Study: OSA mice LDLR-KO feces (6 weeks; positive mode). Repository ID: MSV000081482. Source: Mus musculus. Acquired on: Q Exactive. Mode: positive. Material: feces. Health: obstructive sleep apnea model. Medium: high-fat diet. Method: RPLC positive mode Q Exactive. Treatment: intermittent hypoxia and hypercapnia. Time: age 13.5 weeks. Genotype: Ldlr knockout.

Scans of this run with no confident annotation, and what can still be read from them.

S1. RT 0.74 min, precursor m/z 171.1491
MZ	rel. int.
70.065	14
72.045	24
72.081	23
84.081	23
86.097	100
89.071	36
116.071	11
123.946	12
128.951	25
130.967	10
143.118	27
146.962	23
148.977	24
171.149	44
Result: C9H19N2O+; most likely C9H18N2O as [M+H]+. No structure assigned.
Peak assignments: m/z 171.149 C9H19N2O+ precursor; m/z 143.118 C7H15N2O+ (loss of C2H4); m/z 89.071 C3H9N2O+ (loss of C6H10); m/z 86.097 C5H12N+ (loss of C4H7NO); m/z 84.081 C5H10N+ (loss of C4H9NO); m/z 72.081 C4H10N+ (loss of C5H9NO); m/z 72.045 C3H6NO+ (loss of C6H13N); m/z 70.065 C4H8N+

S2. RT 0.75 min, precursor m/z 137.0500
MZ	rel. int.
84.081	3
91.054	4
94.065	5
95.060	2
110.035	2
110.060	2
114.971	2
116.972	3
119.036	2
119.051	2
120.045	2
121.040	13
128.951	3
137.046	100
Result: Unknown.

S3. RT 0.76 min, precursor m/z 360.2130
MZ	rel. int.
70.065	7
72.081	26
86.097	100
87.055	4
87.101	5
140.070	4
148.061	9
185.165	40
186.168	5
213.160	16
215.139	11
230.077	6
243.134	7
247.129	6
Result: Tentatively Leu-Val-Glu, CC(C)CC(N)C(=O)NC(C(=O)NC(CCC(=O)O)C(=O)O)C(C)C or a related isomer (C16H29N3O6, [M+H]+). Class: Polypeptides.
Structure candidates for C16H29N3O6 [M+H]+, most likely first: Leu-Val-Glu, CC(C)CC(N)C(=O)NC(C(=O)NC(CCC(=O)O)C(=O)O)C(C)C (8%); Val-Leu-Glu, CC(C)CC(NC(=O)C(N)C(C)C)C(=O)NC(CCC(=O)O)C(=O)O (6%); not listed (86%)
Peak assignments: m/z 247.129 C10H19N2O5+; m/z 243.134 C11H19N2O4+; m/z 230.077 C8H12N3O5+; m/z 215.139 C10H19N2O3+; m/z 213.160 C11H21N2O2+; m/z 185.165 C10H21N2O+; m/z 148.061 C5H10NO4+; m/z 140.070 C7H10NO2+; m/z 87.055 C3H7N2O+; m/z 86.097 C5H12N+; m/z 72.081 C4H10N+; m/z 70.065 C4H8N+

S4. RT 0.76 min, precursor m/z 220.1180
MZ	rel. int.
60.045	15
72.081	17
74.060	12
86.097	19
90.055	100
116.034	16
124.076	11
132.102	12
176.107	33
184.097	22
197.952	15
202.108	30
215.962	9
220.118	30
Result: [M+H]+ of C9H17NO5, probably pantothenic acid, CC(C)(CO)C(O)C(=O)NCCC(=O)O.
Structure candidates for C9H17NO5 [M+H]+, most likely first: pantothenic acid, CC(C)(CO)C(O)C(=O)NCCC(=O)O (76%); CC(C)(CO)C(O)C(=O)OCCC(N)=O (7%); 3-[(2,4-dihydroxy-4-methylpentanoyl)amino]propanoic acid, CC(C)(O)CC(O)C(=O)NCCC(=O)O (5%); not listed (12%)
Peak assignments: m/z 220.118 C9H18NO5+ precursor; m/z 202.108 C9H16NO4+ (loss of H2O); m/z 184.097 C9H14NO3+ (loss of 2 H2O); m/z 132.102 C6H14NO2+ (loss of C3H4O3); m/z 124.076 C7H10NO+ (loss of C2H8O4); m/z 116.034 C4H6NO3+ (*C(=O)NCCC(=O)O); m/z 90.055 C3H8NO2+; m/z 86.097 C5H12N+; m/z 74.060 C3H8NO+; m/z 72.081 C4H10N+; m/z 60.045 C2H6NO+

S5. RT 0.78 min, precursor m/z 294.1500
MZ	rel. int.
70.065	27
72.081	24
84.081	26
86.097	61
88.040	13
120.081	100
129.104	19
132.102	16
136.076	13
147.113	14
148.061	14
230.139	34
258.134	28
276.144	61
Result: Low-mass fragments fit 120.081 C8H10N+, 88.040 C3H6NO2+, 86.097 C5H12N+, 84.081 C5H10N+, 72.081 C4H10N+, 70.065 C4H8N+. Possible markers: 120.081 (phenylalanine immonium), 86.097 (leucine or isoleucine immonium), 84.081 (lysine or pipecolate immonium).

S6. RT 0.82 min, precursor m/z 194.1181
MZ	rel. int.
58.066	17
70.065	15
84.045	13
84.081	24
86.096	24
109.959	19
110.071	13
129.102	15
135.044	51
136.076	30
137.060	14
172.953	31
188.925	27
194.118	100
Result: C11H16NO2+; most likely C11H15NO2 as [M+H]+. No structure assigned. This scan alone may not settle the call.
Peak assignments: m/z 194.118 C11H16NO2+ precursor; m/z 137.060 C8H9O2+ (loss of C3H7N); m/z 136.076 C8H10NO+ (loss of C3H6O); m/z 135.044 C8H7O2+ (loss of C3H9N); m/z 86.096 C5H12N+; m/z 84.081 C5H10N+; m/z 84.045 C4H6NO+; m/z 70.065 C4H8N+; m/z 58.066 C3H8N+

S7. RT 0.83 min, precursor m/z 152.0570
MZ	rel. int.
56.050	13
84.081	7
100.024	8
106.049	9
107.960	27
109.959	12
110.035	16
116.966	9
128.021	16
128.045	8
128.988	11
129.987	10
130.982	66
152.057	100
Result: Ion formula C5H6N5O+; adduct and structure open. Some main peaks are unassigned, so the spectrum may be mixed.

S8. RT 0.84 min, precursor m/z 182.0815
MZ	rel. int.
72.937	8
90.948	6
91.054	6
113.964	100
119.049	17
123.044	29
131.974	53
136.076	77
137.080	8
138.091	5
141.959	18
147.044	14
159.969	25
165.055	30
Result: Ion formula C9H12NO3+; adduct and structure open. Some main peaks are unassigned, so the spectrum may be mixed.

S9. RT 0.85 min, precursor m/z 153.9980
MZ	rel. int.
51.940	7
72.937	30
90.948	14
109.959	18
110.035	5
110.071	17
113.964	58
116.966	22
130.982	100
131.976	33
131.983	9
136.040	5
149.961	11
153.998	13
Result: Likely inorganic or metal-containing ion.

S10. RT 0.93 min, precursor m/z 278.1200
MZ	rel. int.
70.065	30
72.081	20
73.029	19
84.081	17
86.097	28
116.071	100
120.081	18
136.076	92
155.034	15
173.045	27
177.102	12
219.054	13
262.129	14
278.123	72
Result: Low-mass fragments fit 120.081 C8H10N+, 116.071 C5H10NO2+, 86.097 C5H12N+, 84.081 C5H10N+, 73.029 C3H5O2+, 72.081 C4H10N+, 70.065 C4H8N+. Possible markers: 120.081 (phenylalanine immonium), 86.097 (leucine or isoleucine immonium), 84.081 (lysine or pipecolate immonium).

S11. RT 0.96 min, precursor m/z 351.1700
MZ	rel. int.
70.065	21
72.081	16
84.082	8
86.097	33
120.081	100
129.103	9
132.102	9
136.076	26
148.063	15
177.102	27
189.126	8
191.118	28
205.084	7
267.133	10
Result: Tentative formulas, best first: C21H23N2O3+ 0.72. If right, neutral C21H22N2O3, [M+H]+. If C21H23N2O3+: assigned ions: 205.084 C12H13O3+, 191.118 C11H15N2O+, 189.126 C13H17O+, 177.102 C10H13N2O+, 136.076 C8H10NO+, 132.102 C6H14NO2+, 129.103 C6H13N2O+, 120.081 C8H10N+, 86.097 C5H12N+, 84.082 C5H10N+, 72.081 C4H10N+, 70.065 C4H8N+.

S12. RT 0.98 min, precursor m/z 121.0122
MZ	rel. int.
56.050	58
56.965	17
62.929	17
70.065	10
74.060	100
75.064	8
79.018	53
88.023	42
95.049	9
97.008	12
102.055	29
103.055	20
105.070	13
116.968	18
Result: Unassigned.

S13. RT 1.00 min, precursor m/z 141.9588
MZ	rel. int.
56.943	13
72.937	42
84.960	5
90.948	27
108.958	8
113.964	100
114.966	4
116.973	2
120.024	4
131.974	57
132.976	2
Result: Likely inorganic or metal-containing ion.

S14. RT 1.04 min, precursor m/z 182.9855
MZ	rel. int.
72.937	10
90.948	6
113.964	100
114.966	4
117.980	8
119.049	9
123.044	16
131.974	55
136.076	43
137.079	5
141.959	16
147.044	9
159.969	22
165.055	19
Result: Likely iron adduct ion: FeC5H7N2O2+.

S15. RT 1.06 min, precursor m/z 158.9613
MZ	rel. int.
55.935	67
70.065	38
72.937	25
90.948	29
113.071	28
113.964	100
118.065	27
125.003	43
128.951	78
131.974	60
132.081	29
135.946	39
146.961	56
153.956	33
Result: Likely inorganic or metal-containing ion.
